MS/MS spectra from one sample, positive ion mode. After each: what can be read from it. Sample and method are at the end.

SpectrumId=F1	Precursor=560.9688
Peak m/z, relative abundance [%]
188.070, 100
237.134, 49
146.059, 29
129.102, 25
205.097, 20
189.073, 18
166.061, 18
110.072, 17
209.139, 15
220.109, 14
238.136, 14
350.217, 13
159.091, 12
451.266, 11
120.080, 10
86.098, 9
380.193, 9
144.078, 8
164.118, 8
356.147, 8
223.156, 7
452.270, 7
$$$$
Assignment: By mass alone: 164.118 C9H14N3+, 159.091 C10H11N2+, 120.080 C8H10N+. RT 3.6 min.

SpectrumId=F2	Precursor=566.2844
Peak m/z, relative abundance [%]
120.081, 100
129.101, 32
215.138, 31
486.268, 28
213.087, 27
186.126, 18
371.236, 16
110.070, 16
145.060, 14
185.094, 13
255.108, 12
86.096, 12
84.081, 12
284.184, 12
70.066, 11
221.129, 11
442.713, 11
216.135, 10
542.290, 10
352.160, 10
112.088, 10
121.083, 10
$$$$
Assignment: By mass alone: 145.060 C5H9N2O3+, 120.081 C8H10N+, 110.070 C5H8N3+, 86.096 C5H12N+, 84.081 C5H10N+. Often a marker: 120.081 (phenylalanine immonium), 110.070 (histidine immonium); isomers are possible. RT 3.6 min.

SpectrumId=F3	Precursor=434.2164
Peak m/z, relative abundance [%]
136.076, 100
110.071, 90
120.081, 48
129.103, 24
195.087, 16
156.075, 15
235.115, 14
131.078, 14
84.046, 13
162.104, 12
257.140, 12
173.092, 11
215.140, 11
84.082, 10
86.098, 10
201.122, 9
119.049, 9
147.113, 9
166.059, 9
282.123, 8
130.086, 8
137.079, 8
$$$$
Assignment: By mass alone: 173.092 C7H13N2O3+, 147.113 C6H15N2O2+, 136.076 C8H10NO+, 130.086 C6H12NO2+. Often a marker: 136.076 (tyrosine immonium); isomers are possible. RT 3.3 min.

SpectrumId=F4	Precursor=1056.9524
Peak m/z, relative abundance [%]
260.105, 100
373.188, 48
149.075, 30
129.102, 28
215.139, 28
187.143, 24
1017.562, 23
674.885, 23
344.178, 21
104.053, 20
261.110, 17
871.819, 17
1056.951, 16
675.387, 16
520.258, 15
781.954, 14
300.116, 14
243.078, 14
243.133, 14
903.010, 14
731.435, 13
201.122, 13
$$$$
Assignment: No annotation. RT 3.9 min.

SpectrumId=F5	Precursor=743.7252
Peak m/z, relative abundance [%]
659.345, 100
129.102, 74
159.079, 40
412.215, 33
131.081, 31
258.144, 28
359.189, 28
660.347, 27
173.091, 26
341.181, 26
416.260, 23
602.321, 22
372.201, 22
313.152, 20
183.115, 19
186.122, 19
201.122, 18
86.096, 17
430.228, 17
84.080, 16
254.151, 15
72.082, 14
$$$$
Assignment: By mass alone: 131.081 C5H11N2O2+, 86.096 C5H12N+, 84.080 C5H10N+. Often a marker: 86.096 (leucine or isoleucine immonium), 84.080 (lysine or pipecolate immonium); isomers are possible. RT 3.8 min.

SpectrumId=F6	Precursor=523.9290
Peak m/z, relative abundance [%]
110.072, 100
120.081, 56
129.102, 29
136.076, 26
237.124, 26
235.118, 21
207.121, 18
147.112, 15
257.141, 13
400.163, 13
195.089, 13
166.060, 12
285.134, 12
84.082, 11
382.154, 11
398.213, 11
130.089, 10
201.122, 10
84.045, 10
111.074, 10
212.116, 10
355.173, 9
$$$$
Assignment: By mass alone: 147.112 C6H15N2O2+, 136.076 C8H10NO+, 84.045 C4H6NO+. Often a marker: 136.076 (tyrosine immonium); isomers are possible. RT 3.2 min.

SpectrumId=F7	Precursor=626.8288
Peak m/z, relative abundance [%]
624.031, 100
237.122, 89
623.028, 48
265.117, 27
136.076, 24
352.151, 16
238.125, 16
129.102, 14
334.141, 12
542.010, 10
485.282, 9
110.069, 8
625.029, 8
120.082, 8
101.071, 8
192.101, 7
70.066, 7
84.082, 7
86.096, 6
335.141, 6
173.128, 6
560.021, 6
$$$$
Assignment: By mass alone: 101.071 C4H9N2O+, 86.096 C5H12N+. RT 3.2 min.

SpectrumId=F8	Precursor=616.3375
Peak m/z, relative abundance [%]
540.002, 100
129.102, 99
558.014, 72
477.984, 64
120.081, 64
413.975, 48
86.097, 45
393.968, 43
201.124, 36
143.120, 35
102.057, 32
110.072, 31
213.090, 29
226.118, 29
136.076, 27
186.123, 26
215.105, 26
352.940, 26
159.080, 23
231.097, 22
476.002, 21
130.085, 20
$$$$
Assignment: By mass alone: 120.081 C8H10N+, 86.097 C5H12N+. Often a marker: 120.081 (phenylalanine immonium), 86.097 (leucine or isoleucine immonium); isomers are possible. RT 3.2 min.

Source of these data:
Source: Homo sapiens
Instrument: impact
Run details: material: intestinal biopsy; clinical group: inflammatory bowel disease
